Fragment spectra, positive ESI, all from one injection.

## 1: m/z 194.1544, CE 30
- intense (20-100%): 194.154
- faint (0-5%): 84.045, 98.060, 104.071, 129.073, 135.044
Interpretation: Ion formula probably C12H20NO+. This spectrum alone may not be enough to confirm it. Elutes at 9.6 min.

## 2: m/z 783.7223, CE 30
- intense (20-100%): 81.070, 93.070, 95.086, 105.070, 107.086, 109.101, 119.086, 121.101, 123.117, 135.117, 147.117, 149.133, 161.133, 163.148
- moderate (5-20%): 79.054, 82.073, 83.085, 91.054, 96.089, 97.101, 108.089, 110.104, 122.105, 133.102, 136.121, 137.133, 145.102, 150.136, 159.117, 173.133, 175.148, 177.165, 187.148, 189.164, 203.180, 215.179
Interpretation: Small ions: 173.133 C13H17+, 163.148 C12H19+, 161.133 C12H17+, 159.117 C12H15+, 149.133 C11H17+, 147.117 C11H15+, 135.117 C10H15+, 133.102 C10H13+, 123.117 C9H15+, 119.086 C9H11+, 109.101 C8H13+, 107.086 C8H11+, 105.070 C8H9+, 97.101 C7H13+, 95.086 C7H11+, 93.070 C7H9+, 91.054 C7H7+, 83.085 C6H11+, 81.070 C6H9+, 79.054 C6H7+. No confident formula. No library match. Elutes at 9.2 min.

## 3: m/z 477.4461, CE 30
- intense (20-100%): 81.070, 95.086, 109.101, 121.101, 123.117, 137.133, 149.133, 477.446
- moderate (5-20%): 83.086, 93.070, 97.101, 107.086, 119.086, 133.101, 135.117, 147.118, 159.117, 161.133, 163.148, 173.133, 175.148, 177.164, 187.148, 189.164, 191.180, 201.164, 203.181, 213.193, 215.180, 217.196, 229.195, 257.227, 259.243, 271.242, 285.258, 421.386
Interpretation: Ranked ion formulas (unconfirmed): C35H57+ (score 0.86, explains 87%). Assuming C35H57+: main product ions: 285.258 C21H33+, 271.242 C20H31+, 257.227 C19H29+, 229.195 C17H25+, 217.196 C16H25+, 215.180 C16H23+, 203.181 C15H23+, 201.164 C15H21+, 191.180 C14H23+, 189.164 C14H21+, 187.148 C14H19+, 177.164 C13H21+, 175.148 C13H19+, 173.133 C13H17+, 163.148 C12H19+, 161.133 C12H17+, 159.117 C12H15+, 149.133 C11H17+, 147.118 C11H15+, 137.133 C10H17+, 135.117 C10H15+, 133.101 C10H13+, 123.117 C9H15+, 119.086 C9H11+, 109.101 C8H13+, 107.086 C8H11+, 97.101 C7H13+, 95.086 C7H11+, 93.070 C7H9+, 83.086 C6H11+, 81.070 C6H9+. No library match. Elutes at 10.0 min.

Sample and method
Source: Arabidopsis thaliana
Mass spectrometer: Thermo Q Exactive HF hybrid Orbitrap
Method: lipidomics, CSH C18, positive mode
Material: plant tissue
Project: Arabidopsis Nit1 knockout metabolomics
